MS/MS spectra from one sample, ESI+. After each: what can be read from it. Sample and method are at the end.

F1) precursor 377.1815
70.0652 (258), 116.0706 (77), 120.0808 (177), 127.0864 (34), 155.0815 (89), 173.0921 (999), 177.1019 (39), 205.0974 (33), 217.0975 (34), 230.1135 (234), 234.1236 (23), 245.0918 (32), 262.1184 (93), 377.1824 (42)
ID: [M+H]+ of C18H24N4O5; a weak lead is Phe-Asn-Pro, NC(=O)CC(NC(=O)C(N)Cc1ccccc1)C(=O)N1CCCC1C(=O)O or something close to it. Class: Carboxylic acids and derivatives. This scan alone may not settle the call. It comes off at 8.2 min.
Candidates for C18H24N4O5 [M+H]+, with the chance of each: Phe-Asn-Pro, NC(=O)CC(NC(=O)C(N)Cc1ccccc1)C(=O)N1CCCC1C(=O)O, p=0.62; not listed, p=0.38
Fragment ions: 70.0652 C4H8N+; 116.0706 C5H10NO2+; 120.0808 C8H10N+; 155.0815 C7H11N2O2+; 173.0921 C7H13N2O3+; 230.1135 C9H16N3O4+; 262.1184 C13H16N3O3+; 377.1824 precursor

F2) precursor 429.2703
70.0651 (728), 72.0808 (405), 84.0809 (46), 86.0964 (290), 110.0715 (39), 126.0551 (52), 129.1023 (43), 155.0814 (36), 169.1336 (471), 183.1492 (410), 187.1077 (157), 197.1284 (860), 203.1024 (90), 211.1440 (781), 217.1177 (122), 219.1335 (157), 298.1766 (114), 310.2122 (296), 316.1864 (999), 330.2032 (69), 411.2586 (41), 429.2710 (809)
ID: Tentative composition C20H37N4O6+. The call may need more than this one scan. It comes off at 8.3 min.
Fragment ions: 70.0651 C4H8N+; 72.0808 C4H10N+; 84.0809 C5H10N+; 86.0964 C5H12N+; 126.0551 C6H8NO2+; 129.1023 C6H13N2O+; 169.1336 C9H17N2O+; 183.1492 C10H19N2O+; 187.1077 C8H15N2O3+; 197.1284 C10H17N2O2+; 203.1024 C8H15N2O4+; 211.1440 C11H19N2O2+; 217.1177 C9H17N2O4+; 219.1335 C9H19N2O4+; 298.1766 C14H24N3O4+; 310.2122 C16H28N3O3+; 316.1864 C14H26N3O5+; 429.2710 precursor

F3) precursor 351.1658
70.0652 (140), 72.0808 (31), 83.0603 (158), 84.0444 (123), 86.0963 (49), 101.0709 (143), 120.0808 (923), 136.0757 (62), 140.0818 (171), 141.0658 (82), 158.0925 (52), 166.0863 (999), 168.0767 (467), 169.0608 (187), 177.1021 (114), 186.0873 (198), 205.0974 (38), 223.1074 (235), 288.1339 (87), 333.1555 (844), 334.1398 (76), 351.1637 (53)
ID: [M+H]+ of C16H22N4O5; probably Gln-Gly-Phe, NC(=O)CCC(N)C(=O)NCC(=O)NC(Cc1ccccc1)C(=O)O or a near isomer. Class: Polypeptides. It comes off at 8.3 min.
Candidates for C16H22N4O5 [M+H]+, with the chance of each: Gln-Gly-Phe, NC(=O)CCC(N)C(=O)NCC(=O)NC(Cc1ccccc1)C(=O)O, p=0.71; not listed, p=0.29
Fragment ions: 70.0652 C4H8N+; 83.0603 C4H7N2+; 84.0444 C4H6NO+; 86.0963 C5H12N+; 101.0709 C4H9N2O+; 120.0808 C8H10N+; 136.0757 C8H10NO+; 140.0818 C6H10N3O+; 141.0658 C6H9N2O2+; 158.0925 C6H12N3O2+; 166.0863 C9H12NO2+; 168.0767 C7H10N3O2+; 169.0608 C7H9N2O3+; 177.1021 C10H13N2O+; 186.0873 C7H12N3O3+; 223.1074 C11H15N2O3+; 288.1339 C15H18N3O3+ (loss of CH5NO2); 333.1555 C16H21N4O4+ (loss of H2O); 334.1398 C16H20N3O5+ (loss of NH3); 351.1637 precursor

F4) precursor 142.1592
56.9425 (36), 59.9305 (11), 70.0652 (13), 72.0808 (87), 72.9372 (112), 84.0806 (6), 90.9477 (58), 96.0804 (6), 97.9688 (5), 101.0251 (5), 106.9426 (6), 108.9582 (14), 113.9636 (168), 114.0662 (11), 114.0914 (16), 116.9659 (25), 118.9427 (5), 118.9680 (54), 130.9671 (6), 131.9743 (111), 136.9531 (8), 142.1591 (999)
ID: Tentative composition C9H20N+. It comes off at 8.5 min.

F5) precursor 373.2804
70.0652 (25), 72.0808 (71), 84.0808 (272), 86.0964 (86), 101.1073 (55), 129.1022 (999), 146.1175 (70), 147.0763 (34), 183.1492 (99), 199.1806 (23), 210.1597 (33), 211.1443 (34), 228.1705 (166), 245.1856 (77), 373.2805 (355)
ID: [M+H]+ of C18H36N4O4; a weak lead is Lys-Ile-Leu, CCC(C)C(NC(=O)C(N)CCCCN)C(=O)NC(CC(C)C)C(=O)O or something close to it. Class: Polypeptides. It comes off at 8.6 min.
Fragment ions: 72.0808 C4H10N+; 84.0808 C5H10N+; 86.0964 C5H12N+; 101.1073 C5H13N2+; 129.1022 C6H13N2O+; 146.1175 C7H16NO2+; 183.1492 C10H19N2O+; 228.1705 C11H22N3O2+; 245.1856 C12H25N2O3+; 373.2805 precursor

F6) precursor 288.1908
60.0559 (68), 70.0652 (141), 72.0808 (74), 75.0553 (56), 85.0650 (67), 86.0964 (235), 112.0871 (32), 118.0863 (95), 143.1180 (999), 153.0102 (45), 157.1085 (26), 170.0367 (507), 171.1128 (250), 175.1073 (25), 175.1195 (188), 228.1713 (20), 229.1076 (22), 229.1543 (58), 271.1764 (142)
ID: Likely formula C13H25N3O4 ([M+H]+, ion C13H26N3O4+). This scan alone may not settle the call. It comes off at 8.6 min.
Candidates for C13H25N3O4 [M+H]+, with the chance of each: Gly-Ile-Val, CCC(C)C(NC(=O)CN)C(=O)NC(C(=O)O)C(C)C, p=0.19; Gly-Leu-Val, CC(C)CC(NC(=O)CN)C(=O)NC(C(=O)O)C(C)C, p=0.06; not listed, p=0.75
Fragment ions: 70.0652 C4H8N+; 72.0808 C4H10N+; 75.0553 C2H7N2O+; 85.0650 C5H9O+; 86.0964 C5H12N+; 118.0863 C5H12NO2+; 143.1180 C7H15N2O+; 171.1128 C8H15N2O2+; 229.1543 C11H21N2O3+ (loss of C2H5NO)

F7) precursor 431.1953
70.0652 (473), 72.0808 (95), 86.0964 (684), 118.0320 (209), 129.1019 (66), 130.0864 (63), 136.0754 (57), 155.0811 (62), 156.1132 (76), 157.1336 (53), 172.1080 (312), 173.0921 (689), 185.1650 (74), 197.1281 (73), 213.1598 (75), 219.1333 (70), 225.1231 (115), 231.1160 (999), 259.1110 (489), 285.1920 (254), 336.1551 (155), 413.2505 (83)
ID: Tentative composition C18H31N4O6S+. It comes off at 8.7 min.
Fragment ions: 70.0652 C4H8N+; 72.0808 C4H10N+; 86.0964 C5H12N+; 118.0320 C4H8NOS+; 129.1019 C6H13N2O+; 130.0864 C6H12NO2+; 136.0754 C8H10NO+; 155.0811 C7H11N2O2+; 156.1132 C7H14N3O+; 157.1336 C8H17N2O+; 172.1080 C7H14N3O2+; 173.0921 C7H13N2O3+; 185.1650 C10H21N2O+; 197.1281 C10H17N2O2+; 213.1598 C11H21N2O2+; 219.1333 C9H19N2O4+; 225.1231 C11H17N2O3+; 259.1110 C11H19N2O3S+; 285.1920 C13H25N4O3+; 336.1551 C16H22N3O5+ (loss of C2H9NOS)

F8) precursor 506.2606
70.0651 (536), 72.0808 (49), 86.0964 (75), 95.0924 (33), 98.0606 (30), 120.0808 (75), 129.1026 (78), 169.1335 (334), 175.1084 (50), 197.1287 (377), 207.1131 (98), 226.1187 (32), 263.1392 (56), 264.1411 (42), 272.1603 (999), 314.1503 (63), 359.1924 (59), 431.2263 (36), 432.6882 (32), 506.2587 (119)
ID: Tentative composition C24H36N5O7+. It comes off at 8.8 min.
Candidates for C24H35N5O7 [M+H]+, with the chance of each: CC(NC(=O)C(N)Cc1ccc(O)cc1)C(=O)N1CCCC1C(=O)NC(C(=O)NCC(=O)O)C(C)C (in silico), p=0.15; CC(C)C(NC(=O)C1CCCN1C(=O)C(N)CCC(N)=O)C(=O)NC(Cc1ccc(O)cc1)C(=O)O (in silico), p=0.03; not listed, p=0.82
Fragment ions: 70.0651 C4H8N+; 72.0808 C4H10N+; 86.0964 C5H12N+; 120.0808 C8H10N+; 129.1026 C6H13N2O+; 169.1335 C9H17N2O+; 175.1084 C7H15N2O3+; 197.1287 C10H17N2O2+; 207.1131 C11H15N2O2+; 263.1392 C14H19N2O3+; 272.1603 C12H22N3O4+; 314.1503 C17H20N3O3+; 359.1924 C15H27N4O6+; 506.2587 precursor

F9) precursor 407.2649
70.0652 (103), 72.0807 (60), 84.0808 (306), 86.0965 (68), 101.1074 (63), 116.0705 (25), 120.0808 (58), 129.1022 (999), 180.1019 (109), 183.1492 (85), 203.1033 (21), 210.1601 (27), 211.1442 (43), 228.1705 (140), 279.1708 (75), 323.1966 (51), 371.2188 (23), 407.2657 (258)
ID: [M+H]+ of C21H34N4O4; a weak lead is Lys-Phe-Leu, CC(C)CC(NC(=O)C(Cc1ccccc1)NC(=O)C(N)CCCCN)C(=O)O or something close to it. Class: Polypeptides. It comes off at 8.9 min.
Candidates for C21H34N4O4 [M+H]+, with the chance of each: Lys-Phe-Leu, CC(C)CC(NC(=O)C(Cc1ccccc1)NC(=O)C(N)CCCCN)C(=O)O, p=0.08; Lys-Phe-Ile, CCC(C)C(NC(=O)C(Cc1ccccc1)NC(=O)C(N)CCCCN)C(=O)O, p=0.05; not listed, p=0.87
Fragment ions: 70.0652 C4H8N+; 72.0807 C4H10N+; 84.0808 C5H10N+; 86.0965 C5H12N+; 101.1074 C5H13N2+; 120.0808 C8H10N+; 129.1022 C6H13N2O+; 180.1019 C10H14NO2+; 183.1492 C10H19N2O+; 211.1442 C11H19N2O2+; 228.1705 C11H22N3O2+; 279.1708 C15H23N2O3+; 323.1966 C17H27N2O4+ (loss of C4H8N2); 407.2657 precursor

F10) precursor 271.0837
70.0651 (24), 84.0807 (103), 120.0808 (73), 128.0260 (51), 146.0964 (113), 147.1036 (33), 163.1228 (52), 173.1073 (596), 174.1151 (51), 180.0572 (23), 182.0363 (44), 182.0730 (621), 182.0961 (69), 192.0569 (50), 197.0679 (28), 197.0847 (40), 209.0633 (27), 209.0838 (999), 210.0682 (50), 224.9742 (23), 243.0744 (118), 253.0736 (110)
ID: Tentative composition C12H16ClN2O3+. It comes off at 9.0 min.
Fragment ions: 84.0807 C5H10N+; 120.0808 C8H10N+; 128.0260 C6H7ClN+; 146.0964 C10H12N+; 163.1228 C10H15N2+; 173.1073 C11H13N2+ (loss of CH3ClO3); 182.0363 C9H9ClNO+ (loss of C3H7NO2); 182.0730 C10H13ClN+ (loss of C2H3NO3); 192.0569 C11H11ClN+ (loss of CH5NO3); 209.0838 C11H14ClN2+ (loss of CH2O3); 210.0682 C11H13ClNO+ (loss of CH3NO2); 253.0736 C12H14ClN2O2+ (loss of H2O)

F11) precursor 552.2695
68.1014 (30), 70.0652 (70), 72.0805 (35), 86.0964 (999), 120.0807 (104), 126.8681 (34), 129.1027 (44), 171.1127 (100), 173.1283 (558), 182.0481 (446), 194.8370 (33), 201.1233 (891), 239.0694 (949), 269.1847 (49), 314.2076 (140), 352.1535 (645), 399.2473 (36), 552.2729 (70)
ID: Small ions: 173.1283 C8H17N2O2+, 171.1127 C8H15N2O2+, 120.0807 C8H10N+, 86.0964 C5H12N+, 70.0652 C4H8N+. Commonly read as 86.0964 (leucine or isoleucine immonium), though other structures fit. It comes off at 9.0 min.

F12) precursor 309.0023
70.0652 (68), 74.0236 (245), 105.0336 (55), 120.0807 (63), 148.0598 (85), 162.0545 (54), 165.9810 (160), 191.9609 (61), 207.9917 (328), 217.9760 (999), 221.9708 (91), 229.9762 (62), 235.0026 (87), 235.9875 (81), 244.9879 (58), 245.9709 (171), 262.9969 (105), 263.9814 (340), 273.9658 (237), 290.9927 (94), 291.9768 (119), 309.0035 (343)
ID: Precursor loses NH3 to 291.9768, H2O + NH3 to 273.9658, CH3NO to 263.9814, CH2O2 to 262.9969. Small ions: 74.0236 C2H4NO2+, 70.0652 C4H8N+. It comes off at 9.1 min.

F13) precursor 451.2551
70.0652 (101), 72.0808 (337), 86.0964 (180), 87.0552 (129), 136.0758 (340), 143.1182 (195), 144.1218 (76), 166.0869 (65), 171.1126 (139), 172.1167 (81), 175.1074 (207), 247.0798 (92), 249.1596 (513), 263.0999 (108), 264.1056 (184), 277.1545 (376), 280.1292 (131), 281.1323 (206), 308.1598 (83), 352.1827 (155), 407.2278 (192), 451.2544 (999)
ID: Tentative composition C22H35N4O6+. It comes off at 9.1 min.
Fragment ions: 70.0652 C4H8N+; 72.0808 C4H10N+; 86.0964 C5H12N+; 87.0552 C3H7N2O+; 136.0758 C8H10NO+; 143.1182 C7H15N2O+; 166.0869 C9H12NO2+; 171.1126 C8H15N2O2+; 175.1074 C7H15N2O3+; 247.0798 C8H13N3O6+•; 249.1596 C14H21N2O2+; 277.1545 C15H21N2O3+; 280.1292 C13H18N3O4+; 308.1598 C15H22N3O4+; 407.2278 C20H31N4O5+ (loss of C2H4O); 451.2544 precursor

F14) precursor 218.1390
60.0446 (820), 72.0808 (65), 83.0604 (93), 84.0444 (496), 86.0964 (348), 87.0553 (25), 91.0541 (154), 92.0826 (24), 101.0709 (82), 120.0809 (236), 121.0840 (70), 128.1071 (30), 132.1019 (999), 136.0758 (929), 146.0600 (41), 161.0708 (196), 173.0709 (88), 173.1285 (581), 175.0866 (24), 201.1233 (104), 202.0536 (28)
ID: Tentative composition C10H20NO4+. It comes off at 9.1 min.
Fragment ions: 60.0446 C2H6NO+; 72.0808 C4H10N+; 84.0444 C4H6NO+; 86.0964 C5H12N+; 91.0541 C7H7+; 120.0809 C8H10N+ (loss of C2H10O4); 132.1019 C6H14NO2+ (loss of C4H6O2); 136.0758 C8H10NO+ (loss of C2H10O3)

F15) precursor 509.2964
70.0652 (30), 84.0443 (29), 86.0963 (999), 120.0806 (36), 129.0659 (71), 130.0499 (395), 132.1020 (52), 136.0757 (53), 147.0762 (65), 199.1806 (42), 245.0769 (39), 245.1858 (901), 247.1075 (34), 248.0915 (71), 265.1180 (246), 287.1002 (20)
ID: Small ions: 147.0762 C5H11N2O3+, 136.0757 C8H10NO+, 132.1020 C6H14NO2+, 130.0499 C5H8NO3+, 129.0659 C5H9N2O2+, 86.0963 C5H12N+. Commonly read as 86.0963 (leucine or isoleucine immonium), though other structures fit. Ranked ion formulas (unconfirmed): C25H41N4O7+, score 0.38. It comes off at 9.2 min.

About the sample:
Species: Homo sapiens
Material: vaginal fluid
Method: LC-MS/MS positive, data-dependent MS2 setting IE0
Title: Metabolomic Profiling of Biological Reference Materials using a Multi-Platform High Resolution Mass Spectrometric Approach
